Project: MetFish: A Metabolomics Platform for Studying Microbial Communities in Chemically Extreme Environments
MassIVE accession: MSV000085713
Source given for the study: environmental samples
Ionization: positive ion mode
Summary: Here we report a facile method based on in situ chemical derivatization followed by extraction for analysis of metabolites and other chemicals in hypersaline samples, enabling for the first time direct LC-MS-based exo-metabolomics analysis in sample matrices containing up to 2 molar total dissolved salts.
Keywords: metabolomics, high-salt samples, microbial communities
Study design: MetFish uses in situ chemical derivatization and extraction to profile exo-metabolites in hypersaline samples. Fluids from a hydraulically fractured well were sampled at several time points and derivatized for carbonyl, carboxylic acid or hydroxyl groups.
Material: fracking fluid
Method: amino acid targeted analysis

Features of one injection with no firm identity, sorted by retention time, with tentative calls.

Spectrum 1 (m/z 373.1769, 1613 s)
Tall [>33%]: m/z 373.1768 [C20H25N2O5+ precursor]	174.0917	203.0943 [C12H13NO2+•]	204.0979	341.2050	172.0760 [C11H10NO+]
Medium [8-33%]: m/z 171.1045	175.0953	160.0760 [C10H10NO+]	172.1073	170.0966	269.2672	205.1014	186.0919 [C12H12NO+ (loss of C8H13NO4)]	234.0589	202.0868 [C12H12NO2+ (loss of C8H13NO3)]	173.0797	161.0795	246.0405 [C12H8NO5+ (loss of C8H17N)]	92.1109
Short [<8%]: m/z 132.0812 [C9H10N+]	358.0898	342.2081	325.1621	176.0997	235.0625	188.0710 [C11H10NO2+ (loss of C9H15NO3)]	357.0903	187.0957	157.0889	283.2635	185.0859	146.0969 [C10H12N+]	131.0495 [C9H7O+]	57.0707 [C4H9+]	133.0846
Best ion formula, uncertain: C20H25N2O5+. (p = 0.55)

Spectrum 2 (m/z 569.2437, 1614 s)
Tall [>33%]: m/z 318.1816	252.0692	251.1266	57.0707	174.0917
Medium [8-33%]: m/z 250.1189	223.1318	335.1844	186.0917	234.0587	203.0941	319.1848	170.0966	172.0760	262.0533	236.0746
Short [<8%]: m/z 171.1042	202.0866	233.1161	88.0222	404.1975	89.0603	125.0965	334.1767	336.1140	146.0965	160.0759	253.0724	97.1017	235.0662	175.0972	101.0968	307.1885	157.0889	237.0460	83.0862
By mass alone: 89.0603 C4H9O2+, 57.0707 C4H9+. No confident formula. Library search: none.

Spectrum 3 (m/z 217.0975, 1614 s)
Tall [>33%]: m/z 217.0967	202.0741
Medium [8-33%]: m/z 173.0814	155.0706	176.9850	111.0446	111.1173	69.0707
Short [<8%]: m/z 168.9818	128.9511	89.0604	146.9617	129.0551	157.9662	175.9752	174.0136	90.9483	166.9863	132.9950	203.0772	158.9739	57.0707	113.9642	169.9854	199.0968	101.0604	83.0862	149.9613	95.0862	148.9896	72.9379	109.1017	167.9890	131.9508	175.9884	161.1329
By mass alone: 111.1173 C8H15+, 111.0446 C6H7O2+, 109.1017 C8H13+, 95.0862 C7H11+, 83.0862 C6H11+, 69.0707 C5H9+, 57.0707 C4H9+. No confident formula. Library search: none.
